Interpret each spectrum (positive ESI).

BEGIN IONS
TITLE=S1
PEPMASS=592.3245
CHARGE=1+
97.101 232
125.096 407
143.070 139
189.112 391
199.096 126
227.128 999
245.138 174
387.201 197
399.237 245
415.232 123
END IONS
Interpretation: Formula candidates: C28H51NO10P+ (92% of fragment height); C33H47NNaO7+ (92% of fragment height). Under C28H51NO10P+: peaks explained: 399.237 C21H35O7+, 245.138 C12H21O5+, 227.128 C12H19O4+, 199.096 C10H15O4+, 189.112 C9H17O4+, 143.070 C7H11O3+, 125.096 C8H13O+, 97.101 C7H13+. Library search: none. Retention time: 4.9 min.

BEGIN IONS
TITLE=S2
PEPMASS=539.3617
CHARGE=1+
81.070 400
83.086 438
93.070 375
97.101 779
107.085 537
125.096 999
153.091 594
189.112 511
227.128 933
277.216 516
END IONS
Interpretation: Fragments with one fitting formula: 125.096 C8H13O+, 107.085 C8H11+, 97.101 C7H13+, 93.070 C7H9+, 83.086 C6H11+, 81.070 C6H9+. Formula candidates: C27H57O6P2+ (96% of fragment height). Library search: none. Retention time: 4.9 min.

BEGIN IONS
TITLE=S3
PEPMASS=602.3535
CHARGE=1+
97.101 238 C7H13+
107.085 257 C8H11+
125.096 405 C8H13O+
135.080 165 C9H11O+
153.091 197 C9H13O2+
170.117 999 C9H16NO2+
189.112 189 C9H17O4+
227.128 431 C12H19O4+
295.201 162
414.248 205 C21H36NO7+
END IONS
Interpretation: Best ion formula, uncertain: C30H52NO11+. Estimated probability 0.67. Retention time: 4.9 min.

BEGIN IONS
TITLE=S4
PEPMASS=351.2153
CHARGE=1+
81.070 418 C6H9+
93.070 340 C7H9+
95.085 371 C7H11+
105.070 240 C8H9+
107.085 348 C8H11+
109.101 230 C8H13+
119.085 258 C9H11+
133.101 239 C10H13+
277.216 231 C18H29O2+ (H3NaO3 lost)
351.214 999 precursor
END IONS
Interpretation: Best ion formula, uncertain: C18H32NaO5+. Estimated probability 0.58. Retention time: 4.9 min.

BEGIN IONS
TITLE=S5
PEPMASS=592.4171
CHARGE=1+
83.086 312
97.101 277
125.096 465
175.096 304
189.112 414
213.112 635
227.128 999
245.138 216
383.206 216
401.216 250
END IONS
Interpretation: Fragments with one fitting formula: 125.096 C8H13O+, 97.101 C7H13+, 83.086 C6H11+. Formula candidates: C32H59NNaO7+ (87% of fragment height). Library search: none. Retention time: 4.8 min.

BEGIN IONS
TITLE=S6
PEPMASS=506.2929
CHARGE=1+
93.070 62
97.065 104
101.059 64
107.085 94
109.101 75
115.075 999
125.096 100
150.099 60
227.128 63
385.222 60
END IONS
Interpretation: Fragments with one fitting formula: 125.096 C8H13O+, 115.075 C6H11O2+, 109.101 C8H13+, 107.085 C8H11+, 101.059 C5H9O2+, 97.065 C6H9O+, 93.070 C7H9+. Formula candidates: C22H45NNaO10+ (96% of fragment height). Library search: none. Retention time: 4.9 min.

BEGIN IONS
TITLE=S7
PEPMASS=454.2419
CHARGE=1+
81.070 113 C6H9+
99.044 68 C5H7O2+
107.085 105 C8H11+
109.101 617 C8H13+
119.085 64 C9H11+
121.101 76 C9H13+
127.112 999 C8H15O+
171.138 70 C10H19O2+
209.117 78 C12H17O3+
454.246 98
END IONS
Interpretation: Best ion formula, uncertain: C21H37NNaO8+. This ion alone may not settle the call. Estimated probability 0.53. Retention time: 4.9 min.

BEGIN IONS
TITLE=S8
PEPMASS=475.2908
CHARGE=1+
81.070 27
93.070 25
95.086 32
97.065 119 C6H9O+
107.085 37
109.065 29
115.075 999 C6H11O2+
125.096 25
229.143 51 C12H21O4+
475.288 691 precursor
END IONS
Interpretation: [M+H]+ of C24H42O9, probably CC1OC(OC2CCC(OC3CCC(OC4CCC(O)OC4C)OC3C)OC2C)CCC1O. Estimated probability 0.72. Retention time: 4.9 min.
Structure candidates for C24H42O9 [M+H]+, most likely first: CC1OC(OC2CCC(OC3CCC(OC4CCC(O)OC4C)OC3C)OC2C)CCC1O: 72%; other: 28%

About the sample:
Source given for the study: Homo sapiens
Mass spectrometer: Q Exactive
Setting: house
Material: surface swab
Extract: ethanol
Project: Homechem LCMS data
Keywords: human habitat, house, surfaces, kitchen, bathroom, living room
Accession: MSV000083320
